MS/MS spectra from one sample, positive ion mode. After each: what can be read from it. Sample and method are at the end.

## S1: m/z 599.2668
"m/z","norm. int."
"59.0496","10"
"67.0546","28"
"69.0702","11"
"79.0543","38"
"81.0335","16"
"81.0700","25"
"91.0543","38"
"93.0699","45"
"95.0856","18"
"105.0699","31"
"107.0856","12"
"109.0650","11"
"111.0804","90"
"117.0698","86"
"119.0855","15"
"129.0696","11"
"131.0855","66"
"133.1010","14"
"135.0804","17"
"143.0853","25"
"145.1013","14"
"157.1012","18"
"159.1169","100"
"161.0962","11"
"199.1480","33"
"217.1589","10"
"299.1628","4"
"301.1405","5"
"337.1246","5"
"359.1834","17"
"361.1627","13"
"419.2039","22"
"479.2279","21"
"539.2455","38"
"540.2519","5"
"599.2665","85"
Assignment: Likely formula C27H44O13 ([M+Na]+, ion C27H44NaO13+). Another ion of the same compound would help confirm this. Estimated probability 0.86. RT 287 s.
Peak assignments: 599.2665 C27H44NaO13+ (precursor); 539.2455 C25H40NaO11+; 479.2279 C25H35O9+; 419.2039 C21H32NaO7+; 361.1627 C18H26NaO6+; 359.1834 C19H28NaO5+; 337.1246 C15H22NaO7+; 301.1405 C16H22NaO4+; 299.1628 C17H24NaO3+; 217.1589 C15H21O+; 199.1480 C15H19+; 161.0962 C11H13O+; 159.1169 C12H15+; 157.1012 C12H13+; 145.1013 C11H13+; 143.0853 C11H11+; 135.0804 C9H11O+; 133.1010 C10H13+; 131.0855 C10H11+; 129.0696 C10H9+; 119.0855 C9H11+; 117.0698 C9H9+; 111.0804 C7H11O+; 109.0650 C7H9O+; 107.0856 C8H11+; 105.0699 C8H9+; 95.0856 C7H11+; 93.0699 C7H9+; 91.0543 C7H7+; 81.0700 C6H9+; 81.0335 C5H5O+; 79.0543 C6H7+; 69.0702 C5H9+; 67.0546 C5H7+; 59.0496 C3H7O+

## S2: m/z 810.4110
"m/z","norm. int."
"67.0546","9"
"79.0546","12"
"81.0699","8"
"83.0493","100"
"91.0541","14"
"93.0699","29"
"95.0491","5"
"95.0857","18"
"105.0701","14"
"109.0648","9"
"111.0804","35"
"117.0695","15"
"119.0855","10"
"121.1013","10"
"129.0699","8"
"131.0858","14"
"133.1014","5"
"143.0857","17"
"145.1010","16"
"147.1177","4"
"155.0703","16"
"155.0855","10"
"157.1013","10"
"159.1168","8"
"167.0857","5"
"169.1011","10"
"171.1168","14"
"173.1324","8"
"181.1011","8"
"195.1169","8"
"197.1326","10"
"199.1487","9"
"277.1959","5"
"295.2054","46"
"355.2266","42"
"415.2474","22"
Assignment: By mass alone: 173.1324 C13H17+, 171.1168 C13H15+, 169.1011 C13H13+, 159.1168 C12H15+, 157.1013 C12H13+, 155.0855 C12H11+, 155.0703 C8H11O3+, 145.1010 C11H13+, 143.0857 C11H11+, 131.0858 C10H11+, 129.0699 C10H9+, 121.1013 C9H13+, 119.0855 C9H11+, 117.0695 C9H9+, 111.0804 C7H11O+, 109.0648 C7H9O+, 105.0701 C8H9+, 95.0857 C7H11+, 95.0491 C6H7O+, 93.0699 C7H9+, 91.0541 C7H7+, 83.0493 C5H7O+, 81.0699 C6H9+, 79.0546 C6H7+, 67.0546 C5H7+. No formula scored well. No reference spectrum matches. RT 289 s.

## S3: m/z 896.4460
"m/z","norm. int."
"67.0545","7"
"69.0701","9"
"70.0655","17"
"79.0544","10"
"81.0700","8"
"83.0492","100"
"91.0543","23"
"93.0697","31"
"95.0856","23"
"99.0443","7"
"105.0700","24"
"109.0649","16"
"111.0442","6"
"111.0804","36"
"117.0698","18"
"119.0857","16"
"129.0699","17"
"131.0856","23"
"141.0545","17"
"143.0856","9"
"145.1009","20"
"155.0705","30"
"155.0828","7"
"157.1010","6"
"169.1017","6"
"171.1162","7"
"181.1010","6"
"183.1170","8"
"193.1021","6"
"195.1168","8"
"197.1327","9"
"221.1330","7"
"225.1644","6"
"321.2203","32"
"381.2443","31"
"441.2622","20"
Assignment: By mass alone: 171.1162 C13H15+, 169.1017 C13H13+, 157.1010 C12H13+, 155.0705 C8H11O3+, 145.1009 C11H13+, 143.0856 C11H11+, 141.0545 C7H9O3+, 131.0856 C10H11+, 129.0699 C10H9+, 119.0857 C9H11+, 117.0698 C9H9+, 111.0804 C7H11O+, 111.0442 C6H7O2+, 109.0649 C7H9O+, 105.0700 C8H9+, 99.0443 C5H7O2+, 95.0856 C7H11+, 93.0697 C7H9+, 91.0543 C7H7+, 83.0492 C5H7O+, 81.0700 C6H9+, 79.0544 C6H7+, 70.0655 C4H8N+, 69.0701 C5H9+, 67.0545 C5H7+. No formula scored well. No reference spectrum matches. RT 299 s.

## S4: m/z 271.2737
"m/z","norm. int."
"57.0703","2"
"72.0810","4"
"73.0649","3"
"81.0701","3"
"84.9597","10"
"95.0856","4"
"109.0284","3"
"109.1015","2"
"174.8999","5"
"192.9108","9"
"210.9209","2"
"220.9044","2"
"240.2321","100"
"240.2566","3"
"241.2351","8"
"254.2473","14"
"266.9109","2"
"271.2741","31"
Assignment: Likely formula C16H34N2O ([M+H]+, ion C16H35N2O+). Estimated probability 0.96. RT 300 s.
Candidates for C16H34N2O [M+H]+, with the chance of each: 0.30 N-[3-(methylamino)propyl]dodecanamide, CCCCCCCCCCCC(=O)NCCCNC; 0.07 N-(3-aminopropyl)-N-methyldodecanamide, CCCCCCCCCCCC(=O)N(C)CCCN; 0.63 other
Peak assignments: 271.2741 C16H35N2O+ (precursor); 254.2473 C16H32NO+; 240.2321 C15H30NO+; 95.0856 C7H11+

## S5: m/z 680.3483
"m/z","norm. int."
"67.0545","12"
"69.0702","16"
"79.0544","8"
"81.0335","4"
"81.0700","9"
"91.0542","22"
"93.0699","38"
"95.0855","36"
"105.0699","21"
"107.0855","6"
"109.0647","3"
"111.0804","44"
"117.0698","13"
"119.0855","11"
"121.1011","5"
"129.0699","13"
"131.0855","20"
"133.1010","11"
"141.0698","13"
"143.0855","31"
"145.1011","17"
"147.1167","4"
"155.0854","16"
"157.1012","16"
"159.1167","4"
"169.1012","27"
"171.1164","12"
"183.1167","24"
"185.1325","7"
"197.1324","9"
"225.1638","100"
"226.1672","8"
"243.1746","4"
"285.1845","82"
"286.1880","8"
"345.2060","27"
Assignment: Formula candidates: C31H54NO15+ 0.77. If right, neutral C31H50O15, [M+NH4]+. If C31H54NO15+: main product ions: 345.2060 C21H29O4+, 285.1845 C19H25O2+, 225.1638 C17H21+, 197.1324 C15H17+, 185.1325 C14H17+, 183.1167 C14H15+, 171.1164 C13H15+, 169.1012 C13H13+, 159.1167 C12H15+, 157.1012 C12H13+, 155.0854 C12H11+, 147.1167 C11H15+, 145.1011 C11H13+, 143.0855 C11H11+, 141.0698 C11H9+, 133.1010 C10H13+, 131.0855 C10H11+, 129.0699 C10H9+, 121.1011 C9H13+, 119.0855 C9H11+, 117.0698 C9H9+, 111.0804 C7H11O+, 107.0855 C8H11+, 105.0699 C8H9+, 95.0855 C7H11+, 93.0699 C7H9+, 91.0542 C7H7+, 81.0700 C6H9+, 79.0544 C6H7+, 69.0702 C5H9+, 67.0545 C5H7+. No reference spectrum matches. RT 301 s.

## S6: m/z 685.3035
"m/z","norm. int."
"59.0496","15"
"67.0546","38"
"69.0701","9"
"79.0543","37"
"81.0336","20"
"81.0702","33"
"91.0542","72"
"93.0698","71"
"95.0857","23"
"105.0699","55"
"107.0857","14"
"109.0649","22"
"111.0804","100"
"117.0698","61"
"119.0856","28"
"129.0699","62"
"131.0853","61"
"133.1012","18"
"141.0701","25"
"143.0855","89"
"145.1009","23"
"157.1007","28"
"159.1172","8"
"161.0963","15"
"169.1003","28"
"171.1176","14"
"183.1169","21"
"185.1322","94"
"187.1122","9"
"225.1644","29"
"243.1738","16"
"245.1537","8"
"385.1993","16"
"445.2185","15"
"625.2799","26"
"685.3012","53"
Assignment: By mass alone: 159.1172 C12H15+, 157.1007 C12H13+, 145.1009 C11H13+, 143.0855 C11H11+, 141.0701 C11H9+, 133.1012 C10H13+, 131.0853 C10H11+, 129.0699 C10H9+, 119.0856 C9H11+, 117.0698 C9H9+, 111.0804 C7H11O+, 109.0649 C7H9O+, 107.0857 C8H11+, 105.0699 C8H9+, 95.0857 C7H11+, 93.0698 C7H9+, 91.0542 C7H7+, 81.0702 C6H9+, 81.0336 C5H5O+, 79.0543 C6H7+, 69.0701 C5H9+, 67.0546 C5H7+, 59.0496 C3H7O+. Formula candidates: C28H49N2O17+ 0.20; C33H49O15+ 0.19. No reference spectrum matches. RT 302 s.

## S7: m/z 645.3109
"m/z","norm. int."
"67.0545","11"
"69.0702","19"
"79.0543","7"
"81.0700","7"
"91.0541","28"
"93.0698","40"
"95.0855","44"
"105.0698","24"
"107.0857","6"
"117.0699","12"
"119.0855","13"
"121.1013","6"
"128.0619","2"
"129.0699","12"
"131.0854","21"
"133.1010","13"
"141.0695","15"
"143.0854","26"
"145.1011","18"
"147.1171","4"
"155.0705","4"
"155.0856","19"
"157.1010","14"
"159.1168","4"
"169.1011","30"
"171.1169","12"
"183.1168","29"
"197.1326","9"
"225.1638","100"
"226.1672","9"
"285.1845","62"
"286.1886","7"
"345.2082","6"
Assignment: Best ion formula, uncertain: C31H49O14+. Estimated probability 0.65. RT 302 s.
Peak assignments: 285.1845 C19H25O2+; 225.1638 C17H21+; 197.1326 C15H17+; 183.1168 C14H15+; 171.1169 C13H15+; 169.1011 C13H13+; 157.1010 C12H13+; 155.0856 C12H11+; 147.1171 C11H15+; 145.1011 C11H13+; 143.0854 C11H11+; 141.0695 C11H9+; 133.1010 C10H13+; 131.0854 C10H11+; 129.0699 C10H9+; 121.1013 C9H13+; 119.0855 C9H11+; 117.0699 C9H9+; 107.0857 C8H11+; 105.0698 C8H9+; 95.0855 C7H11+; 93.0698 C7H9+; 91.0541 C7H7+; 81.0700 C6H9+; 79.0543 C6H7+; 69.0702 C5H9+; 67.0545 C5H7+

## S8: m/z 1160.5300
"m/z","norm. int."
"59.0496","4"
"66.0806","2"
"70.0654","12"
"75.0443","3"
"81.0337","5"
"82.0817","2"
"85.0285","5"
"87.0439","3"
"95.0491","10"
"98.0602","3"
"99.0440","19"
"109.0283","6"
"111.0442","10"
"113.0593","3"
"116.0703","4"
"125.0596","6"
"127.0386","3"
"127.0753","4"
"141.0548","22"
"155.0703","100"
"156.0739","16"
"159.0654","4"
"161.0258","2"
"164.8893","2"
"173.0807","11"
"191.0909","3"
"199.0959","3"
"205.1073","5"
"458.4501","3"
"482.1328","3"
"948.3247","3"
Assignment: By mass alone: 155.0703 C8H11O3+, 141.0548 C7H9O3+, 125.0596 C7H9O2+, 111.0442 C6H7O2+, 109.0283 C6H5O2+, 99.0440 C5H7O2+, 95.0491 C6H7O+, 85.0285 C4H5O2+, 70.0654 C4H8N+. No formula scored well. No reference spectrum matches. RT 309 s.

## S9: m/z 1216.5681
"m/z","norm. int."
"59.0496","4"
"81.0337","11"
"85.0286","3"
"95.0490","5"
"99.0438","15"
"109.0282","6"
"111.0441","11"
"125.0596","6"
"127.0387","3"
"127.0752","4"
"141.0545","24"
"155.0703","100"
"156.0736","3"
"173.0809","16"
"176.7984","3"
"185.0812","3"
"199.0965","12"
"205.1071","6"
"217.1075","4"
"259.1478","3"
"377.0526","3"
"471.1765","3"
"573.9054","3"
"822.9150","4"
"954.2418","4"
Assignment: By mass alone: 173.0809 C8H13O4+, 155.0703 C8H11O3+, 141.0545 C7H9O3+, 125.0596 C7H9O2+, 111.0441 C6H7O2+, 109.0282 C6H5O2+, 99.0438 C5H7O2+, 95.0490 C6H7O+, 81.0337 C5H5O+. No formula scored well. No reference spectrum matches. RT 311 s.

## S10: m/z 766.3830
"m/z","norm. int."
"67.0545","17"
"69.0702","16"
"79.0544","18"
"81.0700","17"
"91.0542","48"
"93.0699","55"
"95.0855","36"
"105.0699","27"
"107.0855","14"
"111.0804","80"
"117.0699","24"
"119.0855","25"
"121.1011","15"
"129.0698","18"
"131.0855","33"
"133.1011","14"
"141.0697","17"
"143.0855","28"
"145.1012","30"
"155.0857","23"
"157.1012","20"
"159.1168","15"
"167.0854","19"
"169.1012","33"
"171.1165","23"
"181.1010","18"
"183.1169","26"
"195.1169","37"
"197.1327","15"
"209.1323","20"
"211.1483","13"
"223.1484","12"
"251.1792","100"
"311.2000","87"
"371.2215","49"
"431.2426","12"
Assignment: By mass alone: 171.1165 C13H15+, 169.1012 C13H13+, 159.1168 C12H15+, 157.1012 C12H13+, 155.0857 C12H11+, 145.1012 C11H13+, 143.0855 C11H11+, 141.0697 C11H9+, 133.1011 C10H13+, 131.0855 C10H11+, 129.0698 C10H9+, 121.1011 C9H13+, 119.0855 C9H11+, 117.0699 C9H9+, 111.0804 C7H11O+, 107.0855 C8H11+, 105.0699 C8H9+, 95.0855 C7H11+, 93.0699 C7H9+, 91.0542 C7H7+, 81.0700 C6H9+, 79.0544 C6H7+, 69.0702 C5H9+, 67.0545 C5H7+. No formula scored well. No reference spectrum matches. RT 312 s.

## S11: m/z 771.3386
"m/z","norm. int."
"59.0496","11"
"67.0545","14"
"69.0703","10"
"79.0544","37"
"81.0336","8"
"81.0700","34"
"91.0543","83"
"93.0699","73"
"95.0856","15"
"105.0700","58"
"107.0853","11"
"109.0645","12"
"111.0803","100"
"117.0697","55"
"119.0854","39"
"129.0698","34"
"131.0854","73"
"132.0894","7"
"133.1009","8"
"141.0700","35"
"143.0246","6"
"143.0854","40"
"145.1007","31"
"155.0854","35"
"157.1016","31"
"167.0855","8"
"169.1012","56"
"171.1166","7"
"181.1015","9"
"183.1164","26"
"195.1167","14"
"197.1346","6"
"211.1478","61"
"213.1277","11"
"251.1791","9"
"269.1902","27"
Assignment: By mass alone: 171.1166 C13H15+, 169.1012 C13H13+, 157.1016 C12H13+, 155.0854 C12H11+, 145.1007 C11H13+, 143.0854 C11H11+, 141.0700 C11H9+, 133.1009 C10H13+, 131.0854 C10H11+, 129.0698 C10H9+, 119.0854 C9H11+, 117.0697 C9H9+, 111.0803 C7H11O+, 109.0645 C7H9O+, 107.0853 C8H11+, 105.0700 C8H9+, 95.0856 C7H11+, 93.0699 C7H9+, 91.0543 C7H7+, 81.0700 C6H9+, 81.0336 C5H5O+, 79.0544 C6H7+, 69.0703 C5H9+, 67.0545 C5H7+, 59.0496 C3H7O+. No formula scored well. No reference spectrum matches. RT 312 s.

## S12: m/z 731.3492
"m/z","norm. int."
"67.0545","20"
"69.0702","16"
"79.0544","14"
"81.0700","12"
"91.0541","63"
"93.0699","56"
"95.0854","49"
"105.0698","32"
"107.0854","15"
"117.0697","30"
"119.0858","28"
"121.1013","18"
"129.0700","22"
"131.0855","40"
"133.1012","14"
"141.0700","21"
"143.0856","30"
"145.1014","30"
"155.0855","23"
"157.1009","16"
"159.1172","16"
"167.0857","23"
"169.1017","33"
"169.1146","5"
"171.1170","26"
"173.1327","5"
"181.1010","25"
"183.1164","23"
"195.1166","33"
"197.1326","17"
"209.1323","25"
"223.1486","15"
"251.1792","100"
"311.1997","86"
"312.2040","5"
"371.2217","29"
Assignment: Formula candidates: C35H55O16+ 0.52. If right, neutral C35H54O16, [M+H]+. If C35H55O16+: peaks explained: 371.2217 C23H31O4+, 311.1997 C21H27O2+, 251.1792 C19H23+, 223.1486 C17H19+, 209.1323 C16H17+, 197.1326 C15H17+, 195.1166 C15H15+, 183.1164 C14H15+, 181.1010 C14H13+, 173.1327 C13H17+, 171.1170 C13H15+, 169.1017 C13H13+, 167.0857 C13H11+, 159.1172 C12H15+, 157.1009 C12H13+, 155.0855 C12H11+, 145.1014 C11H13+, 143.0856 C11H11+, 141.0700 C11H9+, 133.1012 C10H13+, 131.0855 C10H11+, 129.0700 C10H9+, 121.1013 C9H13+, 119.0858 C9H11+, 117.0697 C9H9+, 107.0854 C8H11+, 105.0698 C8H9+, 95.0854 C7H11+, 93.0699 C7H9+, 91.0541 C7H7+, 81.0700 C6H9+, 79.0544 C6H7+, 69.0702 C5H9+, 67.0545 C5H7+. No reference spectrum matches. RT 313 s.

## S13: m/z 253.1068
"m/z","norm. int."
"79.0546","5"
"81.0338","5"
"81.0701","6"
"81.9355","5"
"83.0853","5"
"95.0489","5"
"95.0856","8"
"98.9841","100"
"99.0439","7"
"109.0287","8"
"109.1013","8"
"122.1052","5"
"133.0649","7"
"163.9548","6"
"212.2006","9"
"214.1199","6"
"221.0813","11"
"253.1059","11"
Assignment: Best ion formula, uncertain: C13H17O5+. Another ion of the same compound would help confirm this. Much of the strong signal is not assigned to this ion. RT 318 s.

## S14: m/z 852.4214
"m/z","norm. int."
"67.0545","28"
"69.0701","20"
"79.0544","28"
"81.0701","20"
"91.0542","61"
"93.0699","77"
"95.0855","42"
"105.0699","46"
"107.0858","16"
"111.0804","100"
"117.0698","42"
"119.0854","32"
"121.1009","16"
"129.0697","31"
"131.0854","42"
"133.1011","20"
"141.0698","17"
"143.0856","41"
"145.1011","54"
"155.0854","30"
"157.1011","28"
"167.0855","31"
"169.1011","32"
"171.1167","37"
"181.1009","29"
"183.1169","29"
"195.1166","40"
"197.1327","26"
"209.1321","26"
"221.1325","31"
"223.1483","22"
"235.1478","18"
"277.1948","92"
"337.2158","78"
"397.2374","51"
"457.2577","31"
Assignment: By mass alone: 171.1167 C13H15+, 169.1011 C13H13+, 157.1011 C12H13+, 155.0854 C12H11+, 145.1011 C11H13+, 143.0856 C11H11+, 141.0698 C11H9+, 133.1011 C10H13+, 131.0854 C10H11+, 129.0697 C10H9+, 121.1009 C9H13+, 119.0854 C9H11+, 117.0698 C9H9+, 111.0804 C7H11O+, 107.0858 C8H11+, 105.0699 C8H9+, 95.0855 C7H11+, 93.0699 C7H9+, 91.0542 C7H7+, 81.0701 C6H9+, 79.0544 C6H7+, 69.0701 C5H9+, 67.0545 C5H7+. No formula scored well. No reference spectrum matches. RT 323 s.

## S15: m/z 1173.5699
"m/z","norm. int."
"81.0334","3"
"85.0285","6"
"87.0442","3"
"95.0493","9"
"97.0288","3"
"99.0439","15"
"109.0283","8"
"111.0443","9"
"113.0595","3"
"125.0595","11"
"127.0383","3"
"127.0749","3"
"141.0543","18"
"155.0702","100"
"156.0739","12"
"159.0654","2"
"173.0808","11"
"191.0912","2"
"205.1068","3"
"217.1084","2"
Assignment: By mass alone: 173.0808 C8H13O4+, 155.0702 C8H11O3+, 141.0543 C7H9O3+, 125.0595 C7H9O2+, 111.0443 C6H7O2+, 109.0283 C6H5O2+, 99.0439 C5H7O2+, 95.0493 C6H7O+, 85.0285 C4H5O2+. No formula scored well. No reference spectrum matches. RT 324 s.

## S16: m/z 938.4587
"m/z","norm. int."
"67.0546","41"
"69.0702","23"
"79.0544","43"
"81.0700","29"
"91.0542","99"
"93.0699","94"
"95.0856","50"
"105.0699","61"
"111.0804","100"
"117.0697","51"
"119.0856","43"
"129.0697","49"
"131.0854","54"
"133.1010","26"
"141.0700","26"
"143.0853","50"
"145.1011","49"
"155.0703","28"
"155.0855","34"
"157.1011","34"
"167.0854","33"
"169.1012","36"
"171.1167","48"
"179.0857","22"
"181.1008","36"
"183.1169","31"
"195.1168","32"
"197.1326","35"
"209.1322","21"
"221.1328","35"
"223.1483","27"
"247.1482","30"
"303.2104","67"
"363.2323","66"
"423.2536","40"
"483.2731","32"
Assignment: By mass alone: 171.1167 C13H15+, 169.1012 C13H13+, 157.1011 C12H13+, 155.0855 C12H11+, 155.0703 C8H11O3+, 145.1011 C11H13+, 143.0853 C11H11+, 141.0700 C11H9+, 133.1010 C10H13+, 131.0854 C10H11+, 129.0697 C10H9+, 119.0856 C9H11+, 117.0697 C9H9+, 111.0804 C7H11O+, 105.0699 C8H9+, 95.0856 C7H11+, 93.0699 C7H9+, 91.0542 C7H7+, 81.0700 C6H9+, 79.0544 C6H7+, 69.0702 C5H9+, 67.0546 C5H7+. No formula scored well. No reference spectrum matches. RT 335 s.

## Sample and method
Organism or sample type: Homo sapiens
Mass spectrometer: Q Exactive
Study design: Untargeted LC-MS/MS of saliva from adults with a range of depressive symptoms, lean to obese, to link the oral microbiome and metabolome with obesity, depressive symptoms and inflammation. Saliva was collected at five times across one day. Water blanks and standard mixes were run alongside.
Extract: 80% methanol
Time: 19:00 h
Material: saliva
Title: SEED - Saliva Dataset
Keywords: saliva, human, SEED
MassIVE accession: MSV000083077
